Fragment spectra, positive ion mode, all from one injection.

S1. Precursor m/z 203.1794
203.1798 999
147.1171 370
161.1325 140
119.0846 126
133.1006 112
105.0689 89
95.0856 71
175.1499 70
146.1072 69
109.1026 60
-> The ion is C15H23+. A better scan would help confirm this. It comes off at 4.5 min.
Annotated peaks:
- 203.1798 precursor
- 161.1325 C12H17+ (loss of C3H6)
- 147.1171 C11H15+ (loss of C4H8)
- 133.1006 C10H13+ (loss of C5H10)
- 119.0846 C9H11+ (loss of C6H12)
- 105.0689 C8H9+ (loss of C7H14)
- 95.0856 C7H11+

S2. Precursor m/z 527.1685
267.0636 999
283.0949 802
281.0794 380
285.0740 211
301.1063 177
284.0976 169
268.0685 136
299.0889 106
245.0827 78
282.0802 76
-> Likely formula C29H28O8 ([M+Na]+, ion C29H28NaO8+). It comes off at 4.5 min.
Annotated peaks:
- 301.1063 C17H17O5+
- 299.0889 C15H16NaO5+
- 285.0740 C14H14NaO5+
- 283.0949 C17H15O4+
- 281.0794 C17H13O4+
- 267.0636 C16H11O4+

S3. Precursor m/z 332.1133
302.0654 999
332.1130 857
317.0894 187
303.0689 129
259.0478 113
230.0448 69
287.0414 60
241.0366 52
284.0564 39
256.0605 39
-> Tentatively Citibrasine, COc1c(OC)c(OC)c2c(c1O)c(=O)c1cccc(O)c1n2C or a related isomer (C17H17NO6, [M+H]+). Class: Quinolines and derivatives. It comes off at 5.1 min.
Annotated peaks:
- 332.1130 precursor
- 317.0894 C16H15NO6+•
- 302.0654 C15H12NO6+ (loss of C2H6)
- 259.0478 C13H9NO5+•
- 230.0448 C12H8NO4+
Candidates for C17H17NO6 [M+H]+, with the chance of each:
- Citibrasine, COc1c(OC)c(OC)c2c(c1O)c(=O)c1cccc(O)c1n2C (19%)
- not listed (81%)

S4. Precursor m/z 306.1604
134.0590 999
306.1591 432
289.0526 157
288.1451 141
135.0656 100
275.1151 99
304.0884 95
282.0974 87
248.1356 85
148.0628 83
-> Likely formula C19H19N3O ([M+H]+, ion C19H20N3O+). A better scan would help confirm this. It comes off at 4.8 min.
Annotated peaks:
- 306.1591 precursor
- 134.0590 C8H8NO+
Candidates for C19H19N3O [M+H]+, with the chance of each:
- Goshuyuamide I, CNc1ccccc1C(=O)N1CCc2c([nH]c3ccccc23)C1 (24%)
- CN1c2ccccc2C(=O)N2CCC3c4ccccc4NC3C21 (11%)
- not listed (65%)

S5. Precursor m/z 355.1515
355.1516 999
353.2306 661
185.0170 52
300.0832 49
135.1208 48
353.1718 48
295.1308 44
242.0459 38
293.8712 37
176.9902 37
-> Tentative composition C19H24NaO5+. A better scan would help confirm this. It comes off at 4.4 min.

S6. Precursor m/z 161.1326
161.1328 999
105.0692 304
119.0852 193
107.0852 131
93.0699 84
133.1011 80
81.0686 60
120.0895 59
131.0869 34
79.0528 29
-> The ion is C12H17+. A better scan would help confirm this. It comes off at 4.5 min.
Annotated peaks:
- 161.1328 precursor
- 133.1011 C10H13+ (loss of C2H4)
- 119.0852 C9H11+ (loss of C3H6)
- 107.0852 C8H11+ (loss of C4H6)
- 105.0692 C8H9+ (loss of C4H8)
- 93.0699 C7H9+ (loss of C5H8)

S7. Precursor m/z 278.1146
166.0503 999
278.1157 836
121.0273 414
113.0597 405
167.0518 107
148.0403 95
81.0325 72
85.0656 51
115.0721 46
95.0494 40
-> The ion is C16H17NNaO2+. This ion alone may not settle the call. It comes off at 4.6 min.

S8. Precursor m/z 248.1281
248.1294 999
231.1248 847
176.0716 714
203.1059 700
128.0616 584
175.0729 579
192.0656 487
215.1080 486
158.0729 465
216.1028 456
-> Precursor loses CH4O to 216.1028, CH3NO to 203.1059, C4H8 to 192.0656. It comes off at 4.8 min.

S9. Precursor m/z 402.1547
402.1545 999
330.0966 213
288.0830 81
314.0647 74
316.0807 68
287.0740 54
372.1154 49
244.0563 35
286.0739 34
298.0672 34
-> Likely formula C21H23NO7 ([M+H]+, ion C21H24NO7+). Class: Quinolines and derivatives. It comes off at 4.5 min.
Annotated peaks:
- 402.1545 precursor
- 330.0966 C17H16NO6+ (loss of C4H8O)
- 316.0807 C16H14NO6+ (loss of C5H10O)
- 314.0647 C16H12NO6+ (loss of C5H12O)
- 244.0563 C10H12O7+•
Candidates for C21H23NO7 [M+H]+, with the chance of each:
- Margrapine A, COc1cc(O)c2c(=O)c3ccc(O)c(OC)c3n(C)c2c1C(O)C1OC1(C)C (8%)
- C=C(C)C(O)C(O)c1c(OC)cc(O)c2c(=O)c3ccc(O)c(OC)c3n(C)c12 (in silico) (5%)
- C=C(C)C(O)Cc1c(OC)cc(O)c2c(=O)c3c(O)cc(O)c(OC)c3n(C)c12 (in silico) (3%)
- not listed (84%)

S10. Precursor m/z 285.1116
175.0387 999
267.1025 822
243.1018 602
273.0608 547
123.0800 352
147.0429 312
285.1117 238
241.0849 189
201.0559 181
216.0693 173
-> Likely formula C17H16O4 ([M+H]+, ion C17H17O4+). It comes off at 5.0 min.
Annotated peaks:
- 285.1117 precursor
- 243.1018 C15H15O3+ (loss of C2H2O)
- 241.0849 C15H13O3+ (loss of C2H4O)
- 175.0387 C10H7O3+
- 147.0429 C9H7O2+
- 123.0800 C8H11O+

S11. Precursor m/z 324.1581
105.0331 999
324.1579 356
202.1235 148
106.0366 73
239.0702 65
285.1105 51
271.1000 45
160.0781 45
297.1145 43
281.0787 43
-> Tentative composition C20H22NO3+. A better scan would help confirm this. It comes off at 4.5 min.
Annotated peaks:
- 324.1579 precursor
- 239.0702 C15H11O3+ (loss of C5H11N)
- 105.0331 C7H5O+

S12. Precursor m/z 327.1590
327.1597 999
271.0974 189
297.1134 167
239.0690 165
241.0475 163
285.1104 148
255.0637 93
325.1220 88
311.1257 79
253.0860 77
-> The ion is C20H23O4+. A better scan would help confirm this. It comes off at 5.0 min.

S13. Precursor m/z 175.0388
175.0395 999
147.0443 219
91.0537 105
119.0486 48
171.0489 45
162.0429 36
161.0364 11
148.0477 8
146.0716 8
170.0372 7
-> Likely formula C10H6O3 ([M+H]+, ion C10H7O3+). It comes off at 4.8 min.
Annotated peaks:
- 175.0395 precursor
- 147.0443 C9H7O2+ (loss of CO)
- 119.0486 C8H7O+ (loss of C2O2)
- 91.0537 C7H7+ (loss of C3O3)
Candidates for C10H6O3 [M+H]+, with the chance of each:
- 4-oxochromene-6-carbaldehyde, O=Cc1ccc2occc(=O)c2c1 (8%)
- 4-oxochromene-8-carbaldehyde, O=Cc1cccc2c(=O)ccoc12 (6%)
- 4-oxochromene-7-carbaldehyde, O=Cc1ccc2c(=O)ccoc2c1 (3%)
- not listed (83%)

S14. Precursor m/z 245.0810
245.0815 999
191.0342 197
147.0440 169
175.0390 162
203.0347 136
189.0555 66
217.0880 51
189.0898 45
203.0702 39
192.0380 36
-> The ion is C14H13O4+. A better scan would help confirm this. It comes off at 4.5 min.
Annotated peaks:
- 245.0815 precursor
- 203.0702 C12H11O3+ (loss of C2H2O)
- 191.0342 C10H7O4+ (loss of C4H6)
- 189.0898 C12H13O2+ (loss of C2O2)
- 175.0390 C10H7O3+ (loss of C4H6O)
- 147.0440 C9H7O2+ (loss of C5H6O2)

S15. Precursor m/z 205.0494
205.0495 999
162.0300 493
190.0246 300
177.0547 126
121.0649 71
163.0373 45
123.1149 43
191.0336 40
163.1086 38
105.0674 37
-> The ion is C11H9O4+. A better scan would help confirm this. It comes off at 5.1 min.
Annotated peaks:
- 205.0495 precursor
- 191.0336 C10H7O4+ (loss of CH2)
- 177.0547 C10H9O3+ (loss of CO)
- 162.0300 C9H6O3+•
- 121.0649 C8H9O+ (loss of C3O3)

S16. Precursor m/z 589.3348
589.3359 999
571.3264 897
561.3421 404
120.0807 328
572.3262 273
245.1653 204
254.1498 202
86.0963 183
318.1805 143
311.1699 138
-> Likely formula C29H44N6O7 ([M+H]+, ion C29H45N6O7+). Class: Carboxylic acids and derivatives. It comes off at 4.5 min.
Annotated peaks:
- 589.3359 precursor
- 318.1805 C17H24N3O3+
- 311.1699 C14H23N4O4+
- 254.1498 C12H20N3O3+
- 245.1653 C15H21N2O+
- 120.0807 C8H10N+
- 86.0963 C5H12N+

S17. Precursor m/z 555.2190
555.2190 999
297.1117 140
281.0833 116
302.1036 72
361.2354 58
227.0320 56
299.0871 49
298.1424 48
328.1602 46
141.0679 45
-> Tentative composition C28H36NaO10+. A better scan would help confirm this. It comes off at 5.0 min.

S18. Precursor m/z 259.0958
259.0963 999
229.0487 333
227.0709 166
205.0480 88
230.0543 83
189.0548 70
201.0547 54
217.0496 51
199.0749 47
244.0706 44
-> Likely formula C15H14O4 ([M+H]+, ion C15H15O4+). Class: Coumarins and derivatives. It comes off at 4.9 min.
Annotated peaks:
- 259.0963 precursor
- 229.0487 C13H9O4+ (loss of C2H6)
- 227.0709 C14H11O3+ (loss of CH4O)
- 217.0496 C12H9O4+ (loss of C3H6)
- 201.0547 C12H9O3+ (loss of C3H6O)
- 199.0749 C13H11O2+ (loss of C2H4O2)
- 189.0548 C11H9O3+ (loss of C4H6O)
Candidates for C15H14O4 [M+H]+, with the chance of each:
- Xanthoxyletin, COc1c2c(cc3oc(=O)ccc13)OC(C)(C)C=C2 (24%)
- 5-Methoxyseselin, COc1cc2c(c3oc(=O)ccc13)C=CC(C)(C)O2 (7%)
- not listed (69%)

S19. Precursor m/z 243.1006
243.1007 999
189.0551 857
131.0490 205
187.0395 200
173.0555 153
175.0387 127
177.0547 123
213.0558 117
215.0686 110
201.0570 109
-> The ion is C15H15O3+. A better scan would help confirm this. It comes off at 4.5 min.
Annotated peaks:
- 243.1007 precursor
- 189.0551 C11H9O3+ (loss of C4H6)
- 187.0395 C11H7O3+ (loss of C4H8)
- 177.0547 C10H9O3+ (loss of C5H6)
- 175.0387 C10H7O3+ (loss of C5H8)
- 131.0490 C9H7O+
Candidates, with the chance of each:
- Auraptenol, C=C(C)C(O)Cc1c(OC)ccc2ccc(=O)oc12 as [M+H-H2O]+ (19%)
- Micromarin F, COc1ccc2ccc(=O)oc2c1CC=C(C)CO as [M+H-H2O]+ (5%)
- Meranzin, COc1ccc2ccc(=O)oc2c1CC(O)C(C)(C)O as [M+H-2H2O]+ (3%)
- not listed (73%)

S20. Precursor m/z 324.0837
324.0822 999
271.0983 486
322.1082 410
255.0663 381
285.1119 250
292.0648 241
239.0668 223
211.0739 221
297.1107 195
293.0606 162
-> The ion is C16H15NNaO5+. This ion alone may not settle the call. It comes off at 4.9 min.

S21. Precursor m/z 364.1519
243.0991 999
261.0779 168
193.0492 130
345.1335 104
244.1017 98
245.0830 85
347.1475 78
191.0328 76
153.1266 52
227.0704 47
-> Tentative composition C20H23NNaO4+. A better scan would help confirm this. It comes off at 4.5 min.
Annotated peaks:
- 243.0991 C13H16NaO3+
- 227.0704 C14H11O3+
- 193.0492 C10H9O4+
- 191.0328 C10H7O4+
- 153.1266 C10H17O+

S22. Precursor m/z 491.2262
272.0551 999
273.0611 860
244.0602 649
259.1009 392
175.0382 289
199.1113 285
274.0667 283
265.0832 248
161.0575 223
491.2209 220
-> Tentative composition C26H35O9+. A better scan would help confirm this. It comes off at 4.4 min.

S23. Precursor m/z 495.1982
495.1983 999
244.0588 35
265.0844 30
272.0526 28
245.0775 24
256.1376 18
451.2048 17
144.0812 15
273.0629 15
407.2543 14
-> Tentative composition C26H32NaO8+. A better scan would help confirm this. It comes off at 4.6 min.

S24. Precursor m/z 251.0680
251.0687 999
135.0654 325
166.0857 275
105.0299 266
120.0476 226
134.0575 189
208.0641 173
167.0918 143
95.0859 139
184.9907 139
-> Tentative composition C14H12NaO3+. This ion alone may not settle the call. Much of the strong signal is not assigned to this ion. It comes off at 4.5 min.

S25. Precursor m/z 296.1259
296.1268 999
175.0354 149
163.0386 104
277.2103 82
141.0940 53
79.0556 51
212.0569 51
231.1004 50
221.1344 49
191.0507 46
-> The ion is C16H19NNaO3+. This ion alone may not settle the call. It comes off at 4.5 min.

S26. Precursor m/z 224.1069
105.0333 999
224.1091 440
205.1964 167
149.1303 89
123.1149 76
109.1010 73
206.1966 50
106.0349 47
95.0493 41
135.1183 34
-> The ion is C15H14NO+. A better scan would help confirm this. It comes off at 4.7 min.
Annotated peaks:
- 224.1091 precursor
- 105.0333 C7H5O+
- 95.0493 C6H7O+

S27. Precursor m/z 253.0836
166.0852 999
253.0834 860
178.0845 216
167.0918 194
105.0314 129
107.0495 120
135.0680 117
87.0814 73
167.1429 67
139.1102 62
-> Tentative composition C14H14NaO3+. This ion alone may not settle the call. Much of the strong signal is not assigned to this ion. It comes off at 4.8 min.

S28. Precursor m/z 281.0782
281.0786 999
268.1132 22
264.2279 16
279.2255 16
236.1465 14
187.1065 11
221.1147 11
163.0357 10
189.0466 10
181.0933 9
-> Tentative composition C15H14NaO4+. A better scan would help confirm this. It comes off at 5.0 min.

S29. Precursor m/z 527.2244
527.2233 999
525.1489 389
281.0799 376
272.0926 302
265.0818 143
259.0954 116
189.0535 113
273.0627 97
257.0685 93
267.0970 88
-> Tentative composition C27H36NaO9+. A better scan would help confirm this. It comes off at 5.0 min.

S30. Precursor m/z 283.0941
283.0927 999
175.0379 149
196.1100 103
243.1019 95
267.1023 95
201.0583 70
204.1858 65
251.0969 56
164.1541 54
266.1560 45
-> Tentative composition C15H16NaO4+. This ion alone may not settle the call. It comes off at 4.4 min.

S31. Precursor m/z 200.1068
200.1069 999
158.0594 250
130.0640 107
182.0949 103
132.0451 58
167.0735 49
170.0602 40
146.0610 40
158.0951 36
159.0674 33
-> The ion is C13H14NO+. A better scan would help confirm this. It comes off at 4.7 min.
Annotated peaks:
- 200.1069 precursor
- 170.0602 C11H8NO+ (loss of C2H6)
- 167.0735 C12H9N+•
- 159.0674 C10H9NO+•
- 158.0594 C10H8NO+ (loss of C3H6)
- 132.0451 C8H6NO+ (loss of C5H8)
- 130.0640 C9H8N+ (loss of C4H6O)
Candidates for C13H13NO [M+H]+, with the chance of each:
- 3-(3'-Methyl-2'-butenylidene)-2-indolinone, CC(C)=CC=C1C(=O)Nc2ccccc21 (13%)
- 2-(3-methylbut-2-enylidene)-1H-indol-3-one, CC(C)=CC=C1Nc2ccccc2C1=O (3%)
- C=C1CC2(C)c3ccccc3NC(=O)C12 (3%)
- not listed (81%)

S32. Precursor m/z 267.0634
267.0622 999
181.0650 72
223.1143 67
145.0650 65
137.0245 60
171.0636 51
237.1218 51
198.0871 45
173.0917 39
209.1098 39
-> The ion is C14H12NaO4+. This ion alone may not settle the call. It comes off at 4.6 min.

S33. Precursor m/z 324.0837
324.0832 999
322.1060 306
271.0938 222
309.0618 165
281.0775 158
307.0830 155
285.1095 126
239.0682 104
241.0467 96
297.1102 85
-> Likely formula C16H15NO5 ([M+Na]+, ion C16H15NNaO5+). It comes off at 4.4 min.

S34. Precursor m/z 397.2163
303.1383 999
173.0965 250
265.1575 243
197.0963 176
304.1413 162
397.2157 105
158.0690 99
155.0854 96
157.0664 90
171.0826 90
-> By mass alone: 155.0854 C12H11+. It comes off at 4.6 min.

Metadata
Source: Citrus sinensis
Mass spectrometer: maXis 4G
Preparation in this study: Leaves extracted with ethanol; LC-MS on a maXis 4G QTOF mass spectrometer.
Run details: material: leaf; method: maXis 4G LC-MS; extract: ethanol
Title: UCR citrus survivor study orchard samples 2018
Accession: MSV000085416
